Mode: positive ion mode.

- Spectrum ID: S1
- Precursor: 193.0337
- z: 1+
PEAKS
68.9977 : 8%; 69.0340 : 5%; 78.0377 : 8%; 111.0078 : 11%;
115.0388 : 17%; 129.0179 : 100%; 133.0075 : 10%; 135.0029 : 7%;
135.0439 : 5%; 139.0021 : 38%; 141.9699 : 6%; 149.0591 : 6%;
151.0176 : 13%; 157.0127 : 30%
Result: Tentatively Citric acid, O=C(O)CC(O)(CC(=O)O)C(=O)O (C6H8O7, [M+H]+). (p = 0.63). RT = 0.3 min.
Assigned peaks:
157.0127: C6H5O5+ (loss of 2 H2O)
129.0179: C5H5O4+ (loss of CH2O2 + H2O)
115.0388: C5H7O3+ (loss of CH2O4)
111.0078: C5H3O3+ (loss of CH6O4)
69.0340: C4H5O+
68.9977: C3HO2+
Candidates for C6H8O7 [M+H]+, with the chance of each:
Citric acid, O=C(O)CC(O)(CC(=O)O)C(=O)O (0.63)
2-(dioxiran-3-ylmethyl)-2-hydroxybutanedioic acid, O=C(O)CC(O)(CC1OO1)C(=O)O (0.10)
2-[(3R)-3,5,5-trihydroxy-2-oxooxolan-3-yl]acetic acid, O=C(O)CC1(O)CC(O)(O)OC1=O (0.08)
2-(1-hydroperoxyethenyl)-2-hydroxybutanedioic acid, C=C(OO)C(O)(CC(=O)O)C(=O)O (0.04)
not listed (0.15)

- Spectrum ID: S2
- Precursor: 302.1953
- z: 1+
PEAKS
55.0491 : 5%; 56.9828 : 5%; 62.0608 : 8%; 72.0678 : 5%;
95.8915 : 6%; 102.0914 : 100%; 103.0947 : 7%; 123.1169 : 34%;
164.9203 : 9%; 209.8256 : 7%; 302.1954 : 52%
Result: Tentative composition C15H28NO5+. A better scan would help confirm this. (p = 0.79). RT = 0.8 min.
Assigned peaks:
302.1954: C15H28NO5+ (precursor)
123.1169: C9H15+
102.0914: C5H12NO+
62.0608: C2H8NO+

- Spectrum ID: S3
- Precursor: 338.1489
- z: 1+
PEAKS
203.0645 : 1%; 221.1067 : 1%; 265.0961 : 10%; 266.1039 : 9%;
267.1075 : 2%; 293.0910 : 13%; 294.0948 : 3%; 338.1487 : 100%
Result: Likely Zolpidem carboxylic acid, Cc1ccc2nc(-c3ccc(C(=O)O)cc3)c(CC(=O)N(C)C)n2c1 (C19H19N3O3, [M+H]+). (p = 0.86). RT = 2.5 min.
Assigned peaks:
338.1487: C19H20N3O3+ (precursor)
293.0910: C17H13N2O3+ (loss of C2H7N)
266.1039: C16H14N2O2+•
265.0961: C16H13N2O2+ from *Cc1c(-c2ccc(C(=O)O)cc2)nc2ccc(C)cn12
221.1067: C15H13N2+
Candidates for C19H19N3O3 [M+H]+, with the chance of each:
Zolpidem carboxylic acid, Cc1ccc2nc(-c3ccc(C(=O)O)cc3)c(CC(=O)N(C)C)n2c1 (0.86)
Cc1ccc(-c2nc3ccc(C(=O)O)cn3c2CC(=O)N(C)C)cc1 (0.09)
not listed (0.05)

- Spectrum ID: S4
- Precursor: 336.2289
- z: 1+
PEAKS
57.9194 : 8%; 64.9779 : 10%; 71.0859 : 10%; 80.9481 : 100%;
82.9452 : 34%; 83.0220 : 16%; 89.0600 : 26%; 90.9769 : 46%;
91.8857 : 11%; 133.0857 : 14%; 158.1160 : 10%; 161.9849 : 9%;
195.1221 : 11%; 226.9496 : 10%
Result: Low-mass fragments fit 133.0857 C6H13O3+, 89.0600 C4H9O2+. Commonly read as 89.0600 (polyethylene glycol unit), though other structures fit. No confident formula. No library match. RT = 5.1 min

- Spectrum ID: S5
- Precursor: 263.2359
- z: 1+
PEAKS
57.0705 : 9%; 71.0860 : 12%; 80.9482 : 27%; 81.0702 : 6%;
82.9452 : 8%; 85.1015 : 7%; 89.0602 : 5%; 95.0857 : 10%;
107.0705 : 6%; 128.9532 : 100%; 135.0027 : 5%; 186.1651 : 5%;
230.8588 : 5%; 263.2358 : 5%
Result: Reads as inorganic or metal-containing ion. (p = 0.80). RT = 5.1 min

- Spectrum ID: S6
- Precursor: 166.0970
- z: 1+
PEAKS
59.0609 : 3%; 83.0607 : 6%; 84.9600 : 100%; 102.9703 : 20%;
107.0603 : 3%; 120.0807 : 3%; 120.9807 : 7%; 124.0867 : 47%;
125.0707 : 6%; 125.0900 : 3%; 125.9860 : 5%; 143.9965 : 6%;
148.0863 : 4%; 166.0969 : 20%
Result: Likely formula C8H11N3O ([M+H]+, ion C8H12N3O+). Much of the strong signal is not assigned to this ion. RT = 6.0 min

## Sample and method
Organism: Homo sapiens
Mass spectrometer: Q Exactive
Material: blood plasma
Title: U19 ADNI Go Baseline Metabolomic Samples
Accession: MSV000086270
